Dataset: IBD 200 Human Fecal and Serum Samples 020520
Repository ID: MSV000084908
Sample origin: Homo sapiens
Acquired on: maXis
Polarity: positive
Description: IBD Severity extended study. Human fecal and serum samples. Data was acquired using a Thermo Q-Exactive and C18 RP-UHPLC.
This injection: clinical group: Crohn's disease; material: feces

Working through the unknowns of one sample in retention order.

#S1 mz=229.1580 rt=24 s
68.049 : 53 C4H6N+
70.065 : 976 C4H8N+
96.080 : 317 C6H10N+
97.086 : 60
98.060 : 61 C5H8NO+
114.054 : 122 C5H8NO2+
114.090 : 73 C6H12NO+
116.070 : 57 C5H10NO2+
142.086 : 1000 C7H12NO2+
143.088 : 73
229.154 : 290 precursor
Best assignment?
C11H21N2O3+; most likely C11H20N2O3 as [M+H]+. No structure assigned. (p = 0.89)

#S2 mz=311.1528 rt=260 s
65.038 : 60
92.049 : 494
93.052 : 52
108.044 : 700 C6H6NO+
109.044 : 98
110.064 : 43
113.066 : 48
125.058 : 59
126.064 : 53
128.060 : 52
141.052 : 41
154.059 : 66
156.012 : 201
156.076 : 1000
157.077 : 45
173.058 : 54
218.021 : 124
230.080 : 67
245.105 : 168 C17H13N2+
Annotation?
Best ion formula, uncertain: C19H20FN2O+. This scan alone may not settle the call. (p = 0.62)

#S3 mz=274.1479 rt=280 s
79.051 : 52
81.071 : 55 C6H9+
84.079 : 44 C5H10N+
86.095 : 119 C5H12N+
91.054 : 124 C7H7+
103.052 : 49
105.069 : 112 C8H9+
115.053 : 1000 C9H7+
116.056 : 70
119.049 : 110 C8H7O+
123.043 : 328 C7H7O2+
124.045 : 48
133.063 : 149 C9H9O+
139.008 : 49
143.048 : 299 C10H7O+
147.043 : 275 C9H7O2+
151.097 : 66
152.105 : 105
161.060 : 251 C10H9O2+
171.046 : 102
189.054 : 619 C11H9O3+
190.056 : 148
Best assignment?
[M+H]+ of C16H19NO3; best candidate, uncertain: O=C(C=CC=Cc1ccc(O)c(O)c1)N1CCCCC1. (p = 0.63).
Chance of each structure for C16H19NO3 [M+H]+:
- O=C(C=CC=Cc1ccc(O)c(O)c1)N1CCCCC1: 63%
- O=C(C=CC=Cc1cccc(O)c1O)N1CCCCC1 (in silico): 3%
- something else: 34%

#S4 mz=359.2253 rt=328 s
81.071 : 406 C6H9+
91.052 : 280 C7H7+
93.072 : 423
95.085 : 678 C7H11+
97.066 : 273 C6H9O+
105.070 : 748 C8H9+
107.086 : 1000 C8H11+
109.100 : 643 C8H13+
119.084 : 626 C9H11+
121.067 : 308
121.103 : 392 C9H13+
132.088 : 217
133.104 : 472
135.115 : 787 C10H15+
147.117 : 493 C11H15+
148.121 : 217
151.111 : 248 C10H15O+
161.130 : 255
162.134 : 234
175.146 : 451 C13H19+
177.128 : 276 C12H17O+
201.158 : 269
203.155 : 255
215.179 : 570 C16H23+
229.194 : 266 C17H25+
247.168 : 297 C16H23O2+
273.962 : 248
357.280 : 343
Best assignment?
Best ion formula, uncertain: C22H31O4+. (p = 0.54)

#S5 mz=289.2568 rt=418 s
67.055 : 372 C5H7+
77.038 : 127 C6H5+
79.054 : 383 C6H7+
81.069 : 706 C6H9+
83.085 : 152 C6H11+
91.053 : 372 C7H7+
93.069 : 889 C7H9+
94.072 : 111
95.085 : 864 C7H11+
105.069 : 848 C8H9+
107.085 : 1000 C8H11+
109.101 : 469 C8H13+
119.085 : 710 C9H11+
120.088 : 136
121.101 : 685 C9H13+
123.116 : 160 C9H15+
131.085 : 250 C10H11+
133.099 : 434 C10H13+
135.117 : 317 C10H15+
145.101 : 321 C11H13+
147.115 : 263 C11H15+
149.132 : 385 C11H17+
159.116 : 266 C12H15+
161.131 : 322 C12H17+
163.147 : 156 C12H19+
173.132 : 148 C13H17+
175.148 : 277 C13H19+
189.165 : 118 C14H21+
Annotation?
Best ion formula, uncertain: C20H33O+. (p = 0.80)

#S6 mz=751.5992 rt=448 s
147.116 : 51 C11H15+
175.147 : 40 C13H19+
244.216 : 40
321.257 : 76 C24H33+
339.267 : 258 C24H35O+
340.270 : 80
357.277 : 1000 C24H37O2+
358.282 : 249
359.289 : 89
375.289 : 164 C24H39O3+
Identity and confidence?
[M+H]+ of C48H78O6; a weak lead is CC(CCC(=O)O)C1CCC2C3CCC4CC(OC(=O)CCC(C)C5CCC6C7CCC8CC(O)CCC8(C)C7CC(O)C56C)CCC4(C)C3CCC12C or something close to it. (p = 0.51).
Chance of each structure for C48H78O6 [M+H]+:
- CC(CCC(=O)O)C1CCC2C3CCC4CC(OC(=O)CCC(C)C5CCC6C7CC(O)C8CC(O)CCC8(C)C7CCC56C)CCC4(C)C3CCC12C: 12%
- CC(CCC(=O)OC1CCC2(C)C(CCC3C2CC(O)C2(C)C(C(C)CCC(=O)O)CCC32)C1)C1CCC2C3CCC4CC(O)CCC4(C)C3CCC12C: 9%
- CC(CCC(=O)O)C1CCC2C3CCC4CC(OC(=O)CCC(C)C5CCC6C7CCC8CC(O)CCC8(C)C7CC(O)C56C)CCC4(C)C3CCC12C: 8%
- CC(CCC(=O)OC1CCC2(C)C(C1)CC(O)C1C2CCC2(C)C(C(C)CCC(=O)O)CCC12)C1CCC2C3CCC4CC(O)CCC4(C)C3CCC12C (in silico): 6%
- CC(CCC(=O)O)C1CCC2C3CCC4CC(OC(=O)CCC(C)C5CCC6C7C(O)CC8CC(O)CCC8(C)C7CCC56C)CCC4(C)C3CCC12C: 5%
- something else: 60%

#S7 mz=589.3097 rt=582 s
123.039 : 52 C2H7N2O4+
137.056 : 53 C3H9N2O4+
184.888 : 49
185.886 : 52
243.059 : 50 C9H11N2O6+
299.135 : 49
301.154 : 1000
302.159 : 286
311.152 : 44
474.393 : 45
587.466 : 114
Best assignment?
C33H41N4O6+; most likely C33H40N4O6 as [M+H]+. No structure assigned. (p = 0.74).
Chance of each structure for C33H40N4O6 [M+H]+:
- CCC1=C(C)C(=Cc2[nH]c(Cc3[nH]c(C=C4NC(=O)C(CC)=C4C)c(C)c3CCC(=O)O)c(CCC(=O)O)c2C)NC1=O: 25%
- CCC1=C(C)C(=Cc2[nH]c(Cc3[nH]c(C=C4NC(=O)C(C)=C4CC)c(C)c3CCC(=O)O)c(CCC(=O)O)c2C)NC1=O: 20%
- CCC1=C(C)C(=O)N=C1Cc1[nH]c(Cc2[nH]c(CC3=NC(=O)C(C)=C3CC)c(C)c2CCC(=O)O)c(CCC(=O)O)c1C: 6%
- CCC1=C(C)C(=O)NC1=Cc1[nH]c(Cc2[nH]c(CC3=NC(=O)C(C)=C3CC)c(CCC(=O)O)c2C)c(C)c1CCC(=O)O: 4%
- something else: 45%
